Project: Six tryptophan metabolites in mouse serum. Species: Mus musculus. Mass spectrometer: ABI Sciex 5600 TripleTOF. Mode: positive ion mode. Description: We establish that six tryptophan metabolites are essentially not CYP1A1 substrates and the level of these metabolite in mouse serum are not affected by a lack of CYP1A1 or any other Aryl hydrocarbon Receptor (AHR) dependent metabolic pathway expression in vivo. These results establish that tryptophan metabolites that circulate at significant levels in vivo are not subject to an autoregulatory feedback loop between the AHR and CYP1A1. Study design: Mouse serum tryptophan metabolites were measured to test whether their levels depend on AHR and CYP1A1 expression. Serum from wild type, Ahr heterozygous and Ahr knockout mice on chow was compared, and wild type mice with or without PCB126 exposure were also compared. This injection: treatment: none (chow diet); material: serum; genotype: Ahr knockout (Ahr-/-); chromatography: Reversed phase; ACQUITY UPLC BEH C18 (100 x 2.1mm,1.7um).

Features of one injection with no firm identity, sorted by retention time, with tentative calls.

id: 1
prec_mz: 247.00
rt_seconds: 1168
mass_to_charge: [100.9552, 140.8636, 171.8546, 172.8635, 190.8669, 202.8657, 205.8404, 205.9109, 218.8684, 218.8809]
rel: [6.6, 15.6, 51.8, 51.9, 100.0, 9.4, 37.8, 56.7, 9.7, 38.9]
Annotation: Reads as inorganic or metal-containing ion. A better scan would help confirm this.

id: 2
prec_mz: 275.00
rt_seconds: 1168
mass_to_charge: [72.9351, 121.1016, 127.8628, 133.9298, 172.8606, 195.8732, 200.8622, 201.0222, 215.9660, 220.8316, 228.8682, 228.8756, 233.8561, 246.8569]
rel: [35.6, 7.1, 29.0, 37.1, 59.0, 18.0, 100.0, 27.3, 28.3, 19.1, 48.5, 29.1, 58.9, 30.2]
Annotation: Reads as inorganic or metal-containing ion.

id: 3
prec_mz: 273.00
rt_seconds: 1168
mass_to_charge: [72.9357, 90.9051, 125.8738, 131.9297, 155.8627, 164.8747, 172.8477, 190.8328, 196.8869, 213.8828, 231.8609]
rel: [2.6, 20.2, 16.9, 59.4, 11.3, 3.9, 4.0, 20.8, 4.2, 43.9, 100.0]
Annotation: Reads as inorganic or metal-containing ion.

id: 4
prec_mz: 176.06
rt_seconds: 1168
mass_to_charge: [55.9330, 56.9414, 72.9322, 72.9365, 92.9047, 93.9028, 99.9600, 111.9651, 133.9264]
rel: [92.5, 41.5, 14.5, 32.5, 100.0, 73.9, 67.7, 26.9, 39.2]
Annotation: Reads as inorganic or metal-containing ion. A better scan would help confirm this.

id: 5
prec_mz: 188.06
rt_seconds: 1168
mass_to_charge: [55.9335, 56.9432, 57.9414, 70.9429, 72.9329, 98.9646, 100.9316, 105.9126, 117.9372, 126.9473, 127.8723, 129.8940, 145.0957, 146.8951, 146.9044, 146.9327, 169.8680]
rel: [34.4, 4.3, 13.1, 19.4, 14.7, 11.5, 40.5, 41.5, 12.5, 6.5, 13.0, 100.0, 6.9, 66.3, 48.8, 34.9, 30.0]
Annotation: Reads as inorganic or metal-containing ion. A better scan would help confirm this.

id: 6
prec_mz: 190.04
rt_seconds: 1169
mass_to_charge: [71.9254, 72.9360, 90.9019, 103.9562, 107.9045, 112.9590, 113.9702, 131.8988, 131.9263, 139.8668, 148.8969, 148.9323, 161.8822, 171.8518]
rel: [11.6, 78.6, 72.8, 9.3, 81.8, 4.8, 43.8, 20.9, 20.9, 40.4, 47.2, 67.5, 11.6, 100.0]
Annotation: Reads as inorganic or metal-containing ion.

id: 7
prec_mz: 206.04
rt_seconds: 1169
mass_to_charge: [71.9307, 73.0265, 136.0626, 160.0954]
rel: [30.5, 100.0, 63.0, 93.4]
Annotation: Reads as inorganic or metal-containing ion. A better scan would help confirm this.

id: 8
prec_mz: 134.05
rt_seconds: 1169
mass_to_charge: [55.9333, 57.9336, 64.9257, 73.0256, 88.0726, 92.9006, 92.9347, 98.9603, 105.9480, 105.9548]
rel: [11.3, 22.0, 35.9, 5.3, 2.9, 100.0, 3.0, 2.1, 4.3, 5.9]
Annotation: Reads as inorganic or metal-containing ion. A better scan would help confirm this.

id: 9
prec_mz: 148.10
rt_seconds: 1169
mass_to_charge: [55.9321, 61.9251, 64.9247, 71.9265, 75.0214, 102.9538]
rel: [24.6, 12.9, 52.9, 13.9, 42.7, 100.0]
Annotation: Reads as inorganic or metal-containing ion. A better scan would help confirm this.

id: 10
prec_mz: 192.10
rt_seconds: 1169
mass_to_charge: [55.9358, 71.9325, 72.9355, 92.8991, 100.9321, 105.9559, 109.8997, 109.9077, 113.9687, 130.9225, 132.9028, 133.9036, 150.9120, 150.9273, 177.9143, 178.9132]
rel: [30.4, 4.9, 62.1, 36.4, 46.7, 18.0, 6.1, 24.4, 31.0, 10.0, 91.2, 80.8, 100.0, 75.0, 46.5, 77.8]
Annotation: Reads as inorganic or metal-containing ion.

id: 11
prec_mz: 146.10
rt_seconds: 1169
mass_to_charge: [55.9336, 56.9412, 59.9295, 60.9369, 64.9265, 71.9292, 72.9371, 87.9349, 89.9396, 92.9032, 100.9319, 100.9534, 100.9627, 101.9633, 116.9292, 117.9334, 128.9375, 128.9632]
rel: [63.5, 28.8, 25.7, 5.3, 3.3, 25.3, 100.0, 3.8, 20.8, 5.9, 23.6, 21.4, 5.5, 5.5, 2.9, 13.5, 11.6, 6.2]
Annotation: Reads as inorganic or metal-containing ion.

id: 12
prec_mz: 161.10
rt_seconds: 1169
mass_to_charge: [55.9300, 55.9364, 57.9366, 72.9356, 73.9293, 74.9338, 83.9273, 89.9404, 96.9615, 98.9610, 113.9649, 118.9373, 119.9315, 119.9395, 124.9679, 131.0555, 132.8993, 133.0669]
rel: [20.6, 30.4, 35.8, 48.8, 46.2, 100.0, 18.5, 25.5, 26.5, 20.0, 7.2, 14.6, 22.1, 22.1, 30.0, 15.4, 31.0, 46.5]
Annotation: Reads as inorganic or metal-containing ion. A better scan would help confirm this. The spectrum may be mixed.

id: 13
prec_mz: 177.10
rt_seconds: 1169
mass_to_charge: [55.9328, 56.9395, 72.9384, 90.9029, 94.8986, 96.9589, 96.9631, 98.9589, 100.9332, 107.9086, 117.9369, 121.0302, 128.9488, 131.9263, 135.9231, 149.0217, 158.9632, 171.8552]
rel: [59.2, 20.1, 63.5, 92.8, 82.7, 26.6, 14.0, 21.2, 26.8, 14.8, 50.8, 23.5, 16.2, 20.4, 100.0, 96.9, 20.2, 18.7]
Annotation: Reads as inorganic or metal-containing ion. A better scan would help confirm this.

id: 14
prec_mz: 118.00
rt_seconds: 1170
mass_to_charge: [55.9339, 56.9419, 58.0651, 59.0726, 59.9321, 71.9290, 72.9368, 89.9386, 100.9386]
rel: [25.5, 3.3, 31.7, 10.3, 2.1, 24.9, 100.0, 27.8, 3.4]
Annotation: Reads as inorganic or metal-containing ion.

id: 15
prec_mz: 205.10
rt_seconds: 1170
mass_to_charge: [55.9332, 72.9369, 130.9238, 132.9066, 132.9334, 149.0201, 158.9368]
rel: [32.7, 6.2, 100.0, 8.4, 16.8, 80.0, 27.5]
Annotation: Reads as inorganic or metal-containing ion. A better scan would help confirm this.

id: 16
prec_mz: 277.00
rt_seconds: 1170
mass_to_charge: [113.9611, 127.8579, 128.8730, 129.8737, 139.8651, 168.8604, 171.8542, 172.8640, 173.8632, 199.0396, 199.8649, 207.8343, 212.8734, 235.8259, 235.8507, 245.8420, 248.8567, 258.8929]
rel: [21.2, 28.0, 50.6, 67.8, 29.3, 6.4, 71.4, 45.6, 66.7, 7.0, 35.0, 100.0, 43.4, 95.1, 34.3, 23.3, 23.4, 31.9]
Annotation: Reads as inorganic or metal-containing ion. A better scan would help confirm this.

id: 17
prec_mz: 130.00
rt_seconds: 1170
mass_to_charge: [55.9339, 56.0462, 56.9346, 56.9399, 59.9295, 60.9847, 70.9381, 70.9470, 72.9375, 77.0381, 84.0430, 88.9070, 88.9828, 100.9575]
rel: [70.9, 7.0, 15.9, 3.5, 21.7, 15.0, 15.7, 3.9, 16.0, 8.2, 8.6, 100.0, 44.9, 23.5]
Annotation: Reads as inorganic or metal-containing ion.

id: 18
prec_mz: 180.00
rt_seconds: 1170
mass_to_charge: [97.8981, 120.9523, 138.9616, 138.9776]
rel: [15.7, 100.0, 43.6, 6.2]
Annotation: Reads as inorganic or metal-containing ion. A better scan would help confirm this.

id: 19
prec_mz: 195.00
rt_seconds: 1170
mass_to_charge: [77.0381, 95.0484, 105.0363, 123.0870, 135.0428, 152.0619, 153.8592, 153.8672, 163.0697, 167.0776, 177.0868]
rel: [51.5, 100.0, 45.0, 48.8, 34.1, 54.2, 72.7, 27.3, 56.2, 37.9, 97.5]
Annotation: Reads as inorganic or metal-containing ion. A better scan would help confirm this.

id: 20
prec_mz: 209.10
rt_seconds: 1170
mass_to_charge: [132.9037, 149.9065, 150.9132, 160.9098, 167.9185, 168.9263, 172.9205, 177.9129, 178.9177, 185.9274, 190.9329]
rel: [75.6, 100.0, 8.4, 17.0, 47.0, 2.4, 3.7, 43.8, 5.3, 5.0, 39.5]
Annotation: Reads as inorganic or metal-containing ion.

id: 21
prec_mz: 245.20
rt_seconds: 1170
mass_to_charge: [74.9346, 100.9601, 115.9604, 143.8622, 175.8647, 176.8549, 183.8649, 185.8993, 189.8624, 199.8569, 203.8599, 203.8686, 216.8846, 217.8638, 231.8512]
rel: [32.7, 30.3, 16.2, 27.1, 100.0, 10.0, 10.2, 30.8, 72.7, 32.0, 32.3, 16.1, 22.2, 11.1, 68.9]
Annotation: Reads as inorganic or metal-containing ion. A better scan would help confirm this.

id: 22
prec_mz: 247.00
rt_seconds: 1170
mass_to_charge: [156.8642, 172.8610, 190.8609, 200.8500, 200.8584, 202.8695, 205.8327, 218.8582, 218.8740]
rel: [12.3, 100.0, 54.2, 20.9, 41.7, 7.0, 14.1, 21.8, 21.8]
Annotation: Reads as inorganic or metal-containing ion.

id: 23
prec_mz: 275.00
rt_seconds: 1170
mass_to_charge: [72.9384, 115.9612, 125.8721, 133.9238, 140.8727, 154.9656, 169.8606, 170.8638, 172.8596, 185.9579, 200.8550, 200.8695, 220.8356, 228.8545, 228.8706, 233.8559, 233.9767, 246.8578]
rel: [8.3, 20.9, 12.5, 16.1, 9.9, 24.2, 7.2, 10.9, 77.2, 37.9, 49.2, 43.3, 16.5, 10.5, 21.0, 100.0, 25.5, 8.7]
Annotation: Reads as inorganic or metal-containing ion. A better scan would help confirm this.

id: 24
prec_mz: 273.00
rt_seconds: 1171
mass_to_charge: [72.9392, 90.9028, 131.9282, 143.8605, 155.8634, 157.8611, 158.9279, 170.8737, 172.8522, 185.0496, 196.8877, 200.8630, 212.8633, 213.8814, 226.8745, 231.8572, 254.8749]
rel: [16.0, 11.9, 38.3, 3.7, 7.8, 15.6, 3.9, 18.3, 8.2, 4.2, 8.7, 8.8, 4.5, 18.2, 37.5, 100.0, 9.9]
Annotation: Reads as inorganic or metal-containing ion. A better scan would help confirm this.

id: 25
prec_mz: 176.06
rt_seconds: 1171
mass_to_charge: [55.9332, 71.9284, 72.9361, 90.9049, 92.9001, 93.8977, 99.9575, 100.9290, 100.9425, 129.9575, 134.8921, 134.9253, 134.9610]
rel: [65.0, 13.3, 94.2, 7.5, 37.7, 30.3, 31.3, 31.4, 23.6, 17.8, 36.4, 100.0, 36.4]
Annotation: Reads as inorganic or metal-containing ion.
